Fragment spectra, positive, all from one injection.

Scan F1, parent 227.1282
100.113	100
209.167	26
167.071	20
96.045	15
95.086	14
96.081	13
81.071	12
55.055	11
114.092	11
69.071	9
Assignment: C12H19O4+; most likely C12H18O4 as [M+H]+. No structure assigned. Eluted at 770 s.

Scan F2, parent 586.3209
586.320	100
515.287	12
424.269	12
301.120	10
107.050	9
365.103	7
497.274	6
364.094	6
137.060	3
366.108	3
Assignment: Neutral losses: C6H10O5 to 424.269. Fragments with one fitting formula: 107.050 C7H7O+. Eluted at 769 s.

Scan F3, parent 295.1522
295.152	100	precursor
81.071	20	C6H9+
277.217	20
95.086	17	C7H11+
93.071	16	C7H9+
67.055	13	C5H7+
109.102	11	C8H13+
69.071	11	C5H9+
184.020	11
107.086	10	C8H11+
Assignment: Ion formula probably C14H24NaO5+. Eluted at 773 s.

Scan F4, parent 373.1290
123.045	100	C7H7O2+
373.128	73	precursor
167.071	44	C9H11O3+
137.024	37	C7H5O3+
191.071	36	C11H11O3+
181.050	30	C9H9O4+
107.050	28	C7H7O+
137.060	18	C8H9O2+
163.076	11	C10H11O2+
355.119	8	C20H19O6+ loss of H2O
Assignment: Ion formula probably C20H21O7+. Eluted at 769 s.

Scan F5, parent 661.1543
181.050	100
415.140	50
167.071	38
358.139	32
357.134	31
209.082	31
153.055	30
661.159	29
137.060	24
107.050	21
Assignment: Fragments with one fitting formula: 153.055 C8H9O3+, 107.050 C7H7O+. Eluted at 773 s.

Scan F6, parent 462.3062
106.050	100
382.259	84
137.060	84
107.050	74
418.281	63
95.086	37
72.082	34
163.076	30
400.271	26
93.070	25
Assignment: Ranked ion formulas (unconfirmed): C23H44NO8+ 0.14. Fragments with one fitting formula: 107.050 C7H7O+, 106.050 C3H8NO3+, 95.086 C7H11+, 93.070 C7H9+, 72.082 C4H10N+. Eluted at 763 s.

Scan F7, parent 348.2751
167.071	100	C9H11O3+
277.218	47	C18H29O2+ loss of H9NO3
181.050	29
295.229	29	C18H31O3+ loss of 2 H2O + NH3
81.071	28	C6H9+
93.070	23	C7H9+
67.055	22	C5H7+
107.050	21	C7H7O+
95.086	21	C7H11+
121.102	21	C9H13+
Assignment: C18H38NO5+; most likely C18H34O5 as [M+NH4]+. No structure assigned. Eluted at 768 s.

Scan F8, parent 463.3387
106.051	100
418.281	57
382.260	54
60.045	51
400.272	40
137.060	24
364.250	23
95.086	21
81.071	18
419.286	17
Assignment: Ranked ion formulas (unconfirmed): C23H47N2O7+ 0.39. Neutral losses: C2H7N to 418.281. Fragments with one fitting formula: 106.051 C3H8NO3+, 95.086 C7H11+, 81.071 C6H9+. Eluted at 768 s.

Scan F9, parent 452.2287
245.118	100	C15H17O3+
121.065	38	C8H9O+
169.159	29	C11H21O+
137.060	25	C8H9O2+
151.149	24	C11H19+
151.076	23	C9H11O2+
246.121	19
95.086	15	C7H11+
85.029	10	C4H5O2+
434.253	9
Assignment: C23H34NO8+; most likely C23H30O8 as [M+NH4]+. No structure assigned. Eluted at 773 s.

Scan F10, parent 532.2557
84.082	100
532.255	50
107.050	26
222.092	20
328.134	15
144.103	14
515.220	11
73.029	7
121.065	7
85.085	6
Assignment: Fragments with one fitting formula: 144.103 C7H14NO2+, 121.065 C8H9O+, 107.050 C7H7O+, 84.082 C5H10N+, 73.029 C3H5O2+. Possible markers: 84.082 (lysine or pipecolate immonium). Eluted at 762 s.

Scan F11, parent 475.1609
279.087	100	C14H15O6+
151.040	74	C8H7O3+
251.092	52	C13H15O5+
178.063	15	C10H10O3+•
280.091	13
475.156	11
195.066	11	C10H11O4+
236.068	11	C12H12O5+•
196.073	8
153.055	8	C8H9O3+
Assignment: Ion formula probably C24H27O10+. Eluted at 771 s.

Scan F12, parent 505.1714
279.087	100	C14H15O6+
181.050	89	C9H9O4+
251.092	64	C13H15O5+
225.076	62	C11H13O5+
208.074	42	C11H12O4+•
226.084	30
165.055	24	C9H9O3+
137.060	18	C8H9O2+
180.079	18	C10H12O3+•
280.091	18
Assignment: Ion formula probably C25H29O11+. Eluted at 764 s.

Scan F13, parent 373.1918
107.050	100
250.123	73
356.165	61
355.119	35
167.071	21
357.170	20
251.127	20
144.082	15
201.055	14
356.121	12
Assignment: Fragments with one fitting formula: 144.082 C10H10N+, 107.050 C7H7O+. Eluted at 764 s.

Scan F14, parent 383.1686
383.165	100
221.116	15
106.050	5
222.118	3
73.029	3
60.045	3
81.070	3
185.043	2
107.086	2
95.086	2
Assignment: Neutral losses: C6H10O5 to 221.116. Fragments with one fitting formula: 107.086 C8H11+, 106.050 C3H8NO3+, 95.086 C7H11+, 81.070 C6H9+, 73.029 C3H5O2+, 60.045 C2H6NO+. Eluted at 770 s.

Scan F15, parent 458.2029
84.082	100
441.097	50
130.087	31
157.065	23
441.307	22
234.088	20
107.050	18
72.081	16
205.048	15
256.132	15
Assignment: Fragments with one fitting formula: 130.087 C6H12NO2+, 107.050 C7H7O+, 84.082 C5H10N+, 72.081 C4H10N+. Possible markers: 84.082 (lysine or pipecolate immonium). Eluted at 767 s.

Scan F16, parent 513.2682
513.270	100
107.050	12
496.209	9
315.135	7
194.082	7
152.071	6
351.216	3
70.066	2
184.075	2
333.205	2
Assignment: Neutral losses: C6H10O5 to 351.216, C6H12O6 to 333.205. Fragments with one fitting formula: 152.071 C8H10NO2+, 107.050 C7H7O+. Eluted at 766 s.

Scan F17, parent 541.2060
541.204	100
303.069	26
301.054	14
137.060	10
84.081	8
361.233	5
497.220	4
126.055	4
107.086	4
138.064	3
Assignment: Fragments with one fitting formula: 126.055 C6H8NO2+, 107.086 C8H11+, 84.081 C5H10N+. Possible markers: 84.081 (lysine or pipecolate immonium). Eluted at 774 s.

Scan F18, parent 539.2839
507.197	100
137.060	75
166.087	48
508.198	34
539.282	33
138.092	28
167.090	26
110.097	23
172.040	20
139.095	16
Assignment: Fragments with one fitting formula: 138.092 C8H12NO+, 110.097 C7H12N+. Eluted at 763 s.

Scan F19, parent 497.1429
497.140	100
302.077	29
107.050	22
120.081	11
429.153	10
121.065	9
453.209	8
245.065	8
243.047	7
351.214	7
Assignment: Fragments with one fitting formula: 121.065 C8H9O+, 120.081 C8H10N+, 107.050 C7H7O+. Possible markers: 120.081 (phenylalanine immonium). Eluted at 772 s.

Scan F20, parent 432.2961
181.050	100	C9H9O4+
84.082	92	C5H10N+
235.097	54	C13H15O4+
120.066	47	C4H10NO3+
85.029	44	C4H5O2+
74.061	33	C3H8NO+
127.039	30	C6H7O3+
102.056	23	C4H8NO2+
175.076	20	C11H11O2+
396.276	16	C22H38NO5+ loss of 2 H2O
Assignment: Ion formula probably C22H42NO7+. This ion alone may not settle the call. Eluted at 767 s.

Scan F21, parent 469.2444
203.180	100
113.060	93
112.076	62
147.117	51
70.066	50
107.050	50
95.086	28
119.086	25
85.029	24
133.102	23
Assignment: Fragments with one fitting formula: 147.117 C11H15+, 133.102 C10H13+, 119.086 C9H11+, 113.060 C6H9O2+, 112.076 C6H10NO+, 107.050 C7H7O+, 95.086 C7H11+, 85.029 C4H5O2+, 70.066 C4H8N+. Possible markers: 70.066 (proline immonium). Eluted at 770 s.

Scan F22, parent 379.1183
379.119	100	precursor
242.095	94	C15H14O3+•
182.126	71
181.123	50
351.124	49	C21H19O5+ loss of CO
111.045	43	C6H7O2+
200.137	40
199.134	29
106.051	23
301.087	22	C20H13O3+ loss of C2H6O3
Assignment: Ion formula probably C22H19O6+. Eluted at 768 s.

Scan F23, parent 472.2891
472.290	100	precursor
410.289	24	C21H41NNaO5+ loss of CH2O3
353.231	9	C18H34NaO5+
411.292	7
371.242	6	C18H36NaO6+
454.279	4	C22H41NNaO7+ loss of H2O
177.055	3	C10H9O3+
181.051	3	C9H9O4+
142.048	2	C4H9NNaO3+
354.235	2
Assignment: C22H43NNaO8+; most likely C22H43NO8 as [M+Na]+. No structure assigned. Eluted at 764 s.

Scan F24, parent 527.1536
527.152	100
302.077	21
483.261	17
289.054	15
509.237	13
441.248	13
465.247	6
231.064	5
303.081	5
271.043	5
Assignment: No annotation. Eluted at 765 s.

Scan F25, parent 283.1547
227.128	100	C12H19O4+ loss of C3H4O
131.050	87	C9H7O+
147.045	81	C9H7O2+
114.962	68
163.112	59	C11H15O+
135.117	57	C10H15+
121.065	55	C8H9O+
95.086	50	C7H11+
283.155	50	precursor
89.061	49	C4H9O2+
Assignment: C15H23O5+; most likely C15H22O5 as [M+H]+. No structure assigned. Eluted at 765 s.

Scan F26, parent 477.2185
120.066	100	C4H10NO3+
432.298	72
74.061	65	C3H8NO+
107.050	62	C7H7O+
396.275	55
102.056	38	C4H8NO2+
414.285	35
135.117	32	C10H15+
222.092	31	C15H12NO+
151.040	29	C8H7O3+
Assignment: C31H29N2O3+; most likely C31H28N2O3 as [M+H]+. No structure assigned. This scan alone may not settle the call. Eluted at 769 s.

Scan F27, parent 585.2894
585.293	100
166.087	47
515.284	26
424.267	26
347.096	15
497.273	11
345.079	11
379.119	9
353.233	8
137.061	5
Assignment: C27H46NaO12+; most likely C27H46O12 as [M+Na]+. No structure assigned. Eluted at 766 s.

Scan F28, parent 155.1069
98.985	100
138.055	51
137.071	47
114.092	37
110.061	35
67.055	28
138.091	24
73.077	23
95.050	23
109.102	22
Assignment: Neutral losses: CH2O2 to 109.102. Fragments with one fitting formula: 114.092 C6H12NO+, 110.061 C6H8NO+, 109.102 C8H13+, 95.050 C6H7O+. Eluted at 772 s.

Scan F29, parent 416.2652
181.050	100	C9H9O4+
106.051	67	C3H8NO3+
380.244	44	C21H34NO5+ loss of 2 H2O
60.045	39	C2H6NO+
398.254	22
275.201	21	C18H27O2+
381.248	16
88.040	14	C3H6NO2+
93.071	12	C7H9+
167.071	11	C9H11O3+
Assignment: C21H38NO7+; most likely C21H37NO7 as [M+H]+. No structure assigned. Eluted at 773 s.

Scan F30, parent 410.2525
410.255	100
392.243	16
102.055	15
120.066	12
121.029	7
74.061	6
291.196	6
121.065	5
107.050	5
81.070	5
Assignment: Ranked ion formulas (unconfirmed): C20H37NNaO6+ 0.39. Neutral losses: H2O to 392.243. Fragments with one fitting formula: 121.065 C8H9O+, 120.066 C4H10NO3+, 107.050 C7H7O+, 102.055 C4H8NO2+, 81.070 C6H9+, 74.061 C3H8NO+. Eluted at 772 s.

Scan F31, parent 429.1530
85.029	100	C4H5O2+
127.040	89	C6H7O3+
429.153	52	precursor
105.019	44	C3H5O4+
145.050	44	C6H9O4+
109.029	40	C6H5O2+
97.029	38	C5H5O2+
81.034	31	C5H5O+
159.029	30	C6H7O5+
87.008	28	C3H3O3+
Assignment: C21H26NaO8+; most likely C21H26O8 as [M+Na]+. No structure assigned. Class: Stilbenes. This ion alone may not settle the call. Eluted at 764 s.

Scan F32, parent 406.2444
211.097	100	C11H15O4+
245.118	88
151.076	62	C9H11O2+
121.065	56	C8H9O+
123.081	26	C8H11O+
151.040	25	C8H7O3+
137.060	25	C8H9O2+
107.050	20	C7H7O+
91.055	18	C7H7+
406.239	18
Assignment: Ion formula probably C19H36NO8+. This spectrum alone may not be enough to confirm it. Eluted at 771 s.

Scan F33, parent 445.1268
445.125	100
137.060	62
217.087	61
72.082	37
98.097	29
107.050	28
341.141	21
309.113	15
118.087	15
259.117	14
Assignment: Fragments with one fitting formula: 118.087 C5H12NO2+, 107.050 C7H7O+, 98.097 C6H12N+, 72.082 C4H10N+. Eluted at 765 s.

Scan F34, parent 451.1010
451.101	100	precursor
407.113	4	C21H20NaO7+ loss of CO2
127.039	2	C6H7O3+
97.029	1	C5H5O2+
69.034	1	C4H5O+
85.029	1	C4H5O2+
237.031	1
95.086	1	C7H11+
390.265	1
137.060	1	C8H9O2+
Assignment: Ion formula probably C22H20NaO9+. This scan alone may not settle the call. Eluted at 767 s.

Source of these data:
Species: Cyrtopodium glutiniferum
Acquired on: Q Exactive Plus
Preparation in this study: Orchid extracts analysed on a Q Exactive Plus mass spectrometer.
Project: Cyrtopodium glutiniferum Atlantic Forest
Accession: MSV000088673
